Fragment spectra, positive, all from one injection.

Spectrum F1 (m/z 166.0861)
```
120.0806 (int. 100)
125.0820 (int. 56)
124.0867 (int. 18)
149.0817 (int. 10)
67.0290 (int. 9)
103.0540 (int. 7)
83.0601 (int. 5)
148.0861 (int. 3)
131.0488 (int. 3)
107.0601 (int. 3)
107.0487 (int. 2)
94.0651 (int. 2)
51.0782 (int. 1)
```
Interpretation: Likely Phenylalanine, NC(Cc1ccccc1)C(=O)O (C9H11NO2, [M+H]+). Class: Carboxylic acids and derivatives. Estimated probability 0.89. Retention time: 9.2 min.
Peaks:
- 120.0806 C8H10N+ phenylalanine immonium
- 103.0540 C8H7+ loss of CH5NO2
Structure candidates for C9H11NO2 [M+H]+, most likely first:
- Phenylalanine, NC(Cc1ccccc1)C(=O)O (0.89)
- other (0.11)

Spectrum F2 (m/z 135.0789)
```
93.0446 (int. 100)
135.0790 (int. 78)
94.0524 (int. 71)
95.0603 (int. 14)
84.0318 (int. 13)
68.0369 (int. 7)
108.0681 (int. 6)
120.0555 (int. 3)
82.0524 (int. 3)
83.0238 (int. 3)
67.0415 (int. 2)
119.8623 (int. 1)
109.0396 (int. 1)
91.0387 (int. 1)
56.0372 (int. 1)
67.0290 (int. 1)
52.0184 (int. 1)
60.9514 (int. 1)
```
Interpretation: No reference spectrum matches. No formula scored well. Low-mass fragments fit 95.0603 C5H7N2+, 93.0446 C5H5N2+. Retention time: 9.4 min.

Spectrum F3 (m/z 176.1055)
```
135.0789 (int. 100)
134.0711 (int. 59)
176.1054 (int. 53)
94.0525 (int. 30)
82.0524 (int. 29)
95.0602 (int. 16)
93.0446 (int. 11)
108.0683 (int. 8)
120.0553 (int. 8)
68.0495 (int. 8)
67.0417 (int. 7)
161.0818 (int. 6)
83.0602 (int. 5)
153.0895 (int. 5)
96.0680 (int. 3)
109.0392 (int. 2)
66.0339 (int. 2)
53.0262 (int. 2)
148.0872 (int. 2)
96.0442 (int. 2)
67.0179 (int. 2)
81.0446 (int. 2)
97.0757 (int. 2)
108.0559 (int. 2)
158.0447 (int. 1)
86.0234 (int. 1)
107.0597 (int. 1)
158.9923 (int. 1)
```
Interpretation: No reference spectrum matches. No formula scored well. Low-mass fragments fit 161.0818 C8H9N4+, 134.0711 C7H8N3+, 120.0553 C6H6N3+, 68.0495 C4H6N+. Retention time: 9.4 min.

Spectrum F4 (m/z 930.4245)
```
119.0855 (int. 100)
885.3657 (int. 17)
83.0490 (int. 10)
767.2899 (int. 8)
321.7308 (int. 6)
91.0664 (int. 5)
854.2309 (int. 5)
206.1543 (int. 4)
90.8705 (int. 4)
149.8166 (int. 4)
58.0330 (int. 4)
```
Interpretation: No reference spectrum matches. No formula scored well. Mass differences fit C2H7N to 885.3657. Low-mass fragments fit 119.0855 C9H11+, 83.0490 C5H7O+. Retention time: 9.2 min.

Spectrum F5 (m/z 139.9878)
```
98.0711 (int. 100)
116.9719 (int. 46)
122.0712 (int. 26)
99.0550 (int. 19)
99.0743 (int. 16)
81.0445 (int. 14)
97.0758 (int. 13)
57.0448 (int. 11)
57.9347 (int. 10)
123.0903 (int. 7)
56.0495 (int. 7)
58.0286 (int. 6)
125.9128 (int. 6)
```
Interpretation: Likely inorganic or metal-containing ion. A better scan would help confirm this. Estimated probability 0.78. Retention time: 9.0 min.

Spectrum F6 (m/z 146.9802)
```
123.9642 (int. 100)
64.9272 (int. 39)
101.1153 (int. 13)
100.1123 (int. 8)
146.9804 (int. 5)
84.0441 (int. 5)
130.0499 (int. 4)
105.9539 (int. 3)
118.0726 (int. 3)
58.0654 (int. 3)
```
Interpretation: Likely inorganic or metal-containing ion. Estimated probability 0.80. Retention time: 8.8 min.

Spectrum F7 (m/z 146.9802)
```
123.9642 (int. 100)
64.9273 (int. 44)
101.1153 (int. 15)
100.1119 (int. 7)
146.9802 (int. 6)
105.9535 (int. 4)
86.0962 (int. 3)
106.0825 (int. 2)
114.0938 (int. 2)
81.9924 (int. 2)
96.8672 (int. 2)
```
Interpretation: Likely inorganic or metal-containing ion. Estimated probability 0.80. Retention time: 9.2 min.

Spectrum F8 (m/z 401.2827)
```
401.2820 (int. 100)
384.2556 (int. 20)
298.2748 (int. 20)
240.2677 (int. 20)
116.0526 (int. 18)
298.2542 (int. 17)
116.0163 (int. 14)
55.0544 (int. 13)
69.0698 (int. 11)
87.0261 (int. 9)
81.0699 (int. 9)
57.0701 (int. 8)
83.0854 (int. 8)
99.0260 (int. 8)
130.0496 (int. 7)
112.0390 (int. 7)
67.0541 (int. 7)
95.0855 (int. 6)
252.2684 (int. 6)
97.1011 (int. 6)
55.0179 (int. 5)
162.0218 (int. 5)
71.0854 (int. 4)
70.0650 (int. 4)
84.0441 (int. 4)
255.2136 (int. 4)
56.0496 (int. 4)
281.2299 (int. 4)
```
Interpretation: Likely formula C21H40N2O3S ([M+H]+, ion C21H41N2O3S+). Class: Carboxylic acids and derivatives. Estimated probability 0.89. Retention time: 8.7 min.
Peaks:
- 401.2820 precursor
- 384.2556 C21H38NO3S+ loss of NH3
- 281.2299 C18H33S+ loss of C3H8N2O3
- 255.2136 C16H31S+ loss of C5H10N2O3
- 252.2684 C17H34N+ loss of C4H7NO3S
- 240.2677 C16H34N+ loss of C5H7NO3S
- 162.0218 C5H8NO3S+
- 130.0496 C5H8NO3+
- 116.0526 C5H10NS+
- 116.0163 C4H6NOS+
- 112.0390 C5H6NO2+
- 99.0260 C5H7S+
- 97.1011 C7H13+
- 95.0855 C7H11+
- 87.0261 C4H7S+
- 84.0441 C4H6NO+
- 83.0854 C6H11+
- 81.0699 C6H9+
- 71.0854 C5H11+
- 70.0650 C4H8N+
- 69.0698 C5H9+
- 67.0541 C5H7+
- 57.0701 C4H9+
- 56.0496 C3H6N+
- 55.0544 C4H7+
- 55.0179 C3H3O+
Structure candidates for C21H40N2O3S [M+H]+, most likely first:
- CCCCCCCCCCCCCCCC1NC(C(=O)NCC(=O)O)CS1 (in silico) (0.19)
- other (0.81)

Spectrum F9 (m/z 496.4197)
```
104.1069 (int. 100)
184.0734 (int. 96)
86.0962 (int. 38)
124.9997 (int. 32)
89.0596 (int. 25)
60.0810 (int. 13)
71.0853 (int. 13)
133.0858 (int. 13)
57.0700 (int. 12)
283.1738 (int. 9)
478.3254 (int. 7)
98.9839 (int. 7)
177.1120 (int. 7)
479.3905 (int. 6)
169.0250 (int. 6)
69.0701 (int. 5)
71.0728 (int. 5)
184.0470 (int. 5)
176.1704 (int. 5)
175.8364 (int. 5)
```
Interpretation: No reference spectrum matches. No formula scored well. Low-mass fragments fit 133.0858 C6H13O3+, 104.1069 C5H14NO+, 89.0596 C4H9O2+, 86.0962 C5H12N+, 71.0853 C5H11+, 69.0701 C5H9+, 60.0810 C3H10N+, 57.0700 C4H9+. Often a marker: 104.1069 (choline), 89.0596 (polyethylene glycol unit); isomers are possible. Retention time: 8.9 min.

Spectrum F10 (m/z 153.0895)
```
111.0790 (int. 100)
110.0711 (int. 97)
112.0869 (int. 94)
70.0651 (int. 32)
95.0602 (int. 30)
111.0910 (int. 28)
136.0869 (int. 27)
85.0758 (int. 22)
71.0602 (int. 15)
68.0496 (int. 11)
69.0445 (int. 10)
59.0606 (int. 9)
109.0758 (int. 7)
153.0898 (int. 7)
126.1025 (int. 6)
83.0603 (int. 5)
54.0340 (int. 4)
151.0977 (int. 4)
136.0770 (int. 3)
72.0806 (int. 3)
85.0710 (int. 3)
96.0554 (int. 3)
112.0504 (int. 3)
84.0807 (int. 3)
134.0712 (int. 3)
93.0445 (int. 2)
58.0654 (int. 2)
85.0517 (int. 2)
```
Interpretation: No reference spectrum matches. No formula scored well. Mass differences fit C2H2O to 111.0790. Low-mass fragments fit 136.0869 C7H10N3+, 112.0869 C5H10N3+, 111.0910 C6H11N2+, 110.0711 C5H8N3+, 109.0758 C6H9N2+, 95.0602 C5H7N2+, 85.0758 C4H9N2+, 59.0606 C2H7N2+. Often a marker: 110.0711 (histidine immonium); isomers are possible. Retention time: 9.4 min.

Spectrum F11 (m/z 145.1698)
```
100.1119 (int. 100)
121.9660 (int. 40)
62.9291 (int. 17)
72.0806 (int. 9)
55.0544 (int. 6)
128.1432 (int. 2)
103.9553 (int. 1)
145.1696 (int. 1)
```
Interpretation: Tentative composition C8H21N2+. Class: Organonitrogen compounds. Estimated probability 0.71. Retention time: 9.0 min.
Peaks:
- 145.1696 precursor
- 100.1119 C6H14N+ loss of C2H7N
- 72.0806 C4H10N+ loss of C4H11N
- 55.0544 C4H7+ loss of C4H14N2
Structure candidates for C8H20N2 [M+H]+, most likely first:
- 1-N,1-N,3-N,3-N-tetramethylbutane-1,3-diamine, CC(CCN(C)C)N(C)C (0.10)
- N',N'-dimethylhexane-1,6-diamine, CN(C)CCCCCCN (0.07)
- N,N'-diethylbutane-1,4-diamine, CCNCCCCNCC (0.04)
- other (0.79)

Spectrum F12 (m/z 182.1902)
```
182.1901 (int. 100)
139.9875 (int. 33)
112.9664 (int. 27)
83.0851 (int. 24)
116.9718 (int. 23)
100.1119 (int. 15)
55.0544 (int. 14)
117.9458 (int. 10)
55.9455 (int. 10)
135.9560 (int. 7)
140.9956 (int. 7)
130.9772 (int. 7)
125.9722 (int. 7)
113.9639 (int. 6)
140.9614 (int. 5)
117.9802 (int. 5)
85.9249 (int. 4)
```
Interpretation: Composition C12H24N+; not identified further. Retention time: 8.8 min.

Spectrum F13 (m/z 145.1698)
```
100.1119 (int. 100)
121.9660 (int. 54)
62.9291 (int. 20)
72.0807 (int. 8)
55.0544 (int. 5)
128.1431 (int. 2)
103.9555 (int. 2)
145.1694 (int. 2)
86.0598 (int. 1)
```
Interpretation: Tentative composition C8H21N2+. Class: Organonitrogen compounds. Estimated probability 0.71. Retention time: 9.6 min.
Peaks:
- 145.1694 precursor
- 100.1119 C6H14N+ loss of C2H7N
- 72.0807 C4H10N+ loss of C4H11N
- 55.0544 C4H7+ loss of C4H14N2
Structure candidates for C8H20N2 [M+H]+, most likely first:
- 1-N,1-N,3-N,3-N-tetramethylbutane-1,3-diamine, CC(CCN(C)C)N(C)C (0.10)
- N',N'-dimethylhexane-1,6-diamine, CN(C)CCCCCCN (0.07)
- N,N'-diethylbutane-1,4-diamine, CCNCCCCNCC (0.04)
- other (0.79)

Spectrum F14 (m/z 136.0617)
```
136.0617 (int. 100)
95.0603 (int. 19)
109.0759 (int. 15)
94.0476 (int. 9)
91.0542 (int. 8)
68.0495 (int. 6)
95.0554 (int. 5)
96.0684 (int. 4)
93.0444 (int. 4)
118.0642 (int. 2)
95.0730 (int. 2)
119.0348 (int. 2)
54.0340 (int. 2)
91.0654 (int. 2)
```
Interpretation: Composition C5H6N5+; not identified further. Retention time: 9.2 min.

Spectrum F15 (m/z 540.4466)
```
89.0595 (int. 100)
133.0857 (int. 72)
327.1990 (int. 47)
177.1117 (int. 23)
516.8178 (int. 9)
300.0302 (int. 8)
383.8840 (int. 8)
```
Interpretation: [M+NH4]+ of C28H58O8; a weak lead is CCCCCCCCCCCCCCOCCOCCOCCOCCOCCOCCOCCO or something close to it. Class: Organooxygen compounds. Estimated probability 0.60. Retention time: 8.7 min.
Structure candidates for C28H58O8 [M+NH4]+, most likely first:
- CCCCCCCCCCCCCCOCCOCCOCCOCCOCCOCCOCCO (0.60)
- other (0.40)

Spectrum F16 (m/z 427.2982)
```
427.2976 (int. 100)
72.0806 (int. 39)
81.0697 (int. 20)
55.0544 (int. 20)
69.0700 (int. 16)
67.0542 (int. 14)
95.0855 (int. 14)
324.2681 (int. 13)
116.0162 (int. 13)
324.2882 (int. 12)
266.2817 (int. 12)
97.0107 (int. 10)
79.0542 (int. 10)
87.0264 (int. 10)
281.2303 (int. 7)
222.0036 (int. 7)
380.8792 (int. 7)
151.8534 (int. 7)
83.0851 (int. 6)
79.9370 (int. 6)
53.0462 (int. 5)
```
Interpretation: Tentative composition C23H43N2O3S+. Estimated probability 0.56. Retention time: 8.8 min.
Peaks:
- 427.2976 precursor
- 324.2882 C20H38NO2+ loss of C3H5NOS
- 324.2681 C23H34N+ loss of H9NO3S
- 281.2303 C18H33S+ loss of C5H10N2O3
- 116.0162 C4H6NOS+
- 97.0107 C5H5S+
- 95.0855 C7H11+
- 87.0264 C4H7S+
- 83.0851 C6H11+
- 81.0697 C6H9+
- 79.0542 C6H7+
- 72.0806 C4H10N+
- 69.0700 C5H9+
- 67.0542 C5H7+
- 55.0544 C4H7+

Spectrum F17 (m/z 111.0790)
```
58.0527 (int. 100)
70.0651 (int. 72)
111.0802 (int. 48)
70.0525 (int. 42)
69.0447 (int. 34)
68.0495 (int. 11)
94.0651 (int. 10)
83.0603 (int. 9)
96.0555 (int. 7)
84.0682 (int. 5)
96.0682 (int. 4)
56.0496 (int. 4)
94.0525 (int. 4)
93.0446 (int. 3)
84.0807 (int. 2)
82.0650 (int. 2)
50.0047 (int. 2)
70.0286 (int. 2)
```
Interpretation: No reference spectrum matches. No formula scored well. Low-mass fragments fit 96.0555 C4H6N3+, 83.0603 C4H7N2+, 70.0651 C4H8N+, 69.0447 C3H5N2+, 68.0495 C4H6N+. Often a marker: 70.0651 (proline immonium); isomers are possible. Retention time: 9.4 min.

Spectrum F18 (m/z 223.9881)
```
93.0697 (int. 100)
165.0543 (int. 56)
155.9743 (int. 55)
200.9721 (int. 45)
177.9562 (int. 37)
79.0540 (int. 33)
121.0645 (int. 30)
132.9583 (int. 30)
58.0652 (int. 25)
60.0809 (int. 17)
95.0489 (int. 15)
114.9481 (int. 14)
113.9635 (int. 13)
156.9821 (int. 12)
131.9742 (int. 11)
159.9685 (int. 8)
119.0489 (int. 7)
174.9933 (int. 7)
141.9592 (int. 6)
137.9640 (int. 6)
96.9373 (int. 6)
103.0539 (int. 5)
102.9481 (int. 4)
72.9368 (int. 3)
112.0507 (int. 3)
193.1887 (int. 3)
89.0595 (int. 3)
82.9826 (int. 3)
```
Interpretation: Likely inorganic or metal-containing ion. Estimated probability 0.80. Retention time: 8.7 min.

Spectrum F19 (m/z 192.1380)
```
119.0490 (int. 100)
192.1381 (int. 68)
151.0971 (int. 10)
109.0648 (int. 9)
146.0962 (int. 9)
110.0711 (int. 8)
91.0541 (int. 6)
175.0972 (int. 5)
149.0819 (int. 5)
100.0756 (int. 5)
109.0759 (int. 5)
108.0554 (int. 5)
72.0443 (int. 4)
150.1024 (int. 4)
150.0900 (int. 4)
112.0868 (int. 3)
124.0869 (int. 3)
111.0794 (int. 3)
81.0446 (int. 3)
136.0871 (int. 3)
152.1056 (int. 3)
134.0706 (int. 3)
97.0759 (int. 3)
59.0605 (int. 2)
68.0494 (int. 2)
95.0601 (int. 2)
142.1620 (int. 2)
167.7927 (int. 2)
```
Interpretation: Composition C12H18NO+; not identified further. Class: Benzene and substituted derivatives. A better scan would help confirm this. Estimated probability 0.98. Retention time: 9.5 min.
Peaks:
- 192.1381 precursor
- 146.0962 C10H12N+ loss of C2H6O
- 119.0490 C8H7O+ loss of C4H11N
- 109.0648 C7H9O+ loss of C5H9N
- 100.0756 C5H10NO+ loss of C7H8
- 91.0541 C7H7+ loss of C5H11NO
- 72.0443 C3H6NO+ loss of C9H12

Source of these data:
Source: Mus musculus
MS platform: Q Exactive
Preparation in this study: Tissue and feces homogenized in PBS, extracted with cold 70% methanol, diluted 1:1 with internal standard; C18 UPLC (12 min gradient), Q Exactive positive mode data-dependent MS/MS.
Run details: material: duodenum; genotype: wild type; extract: 70% methanol
Project: BAAT knockout mouse metabolome
Accession: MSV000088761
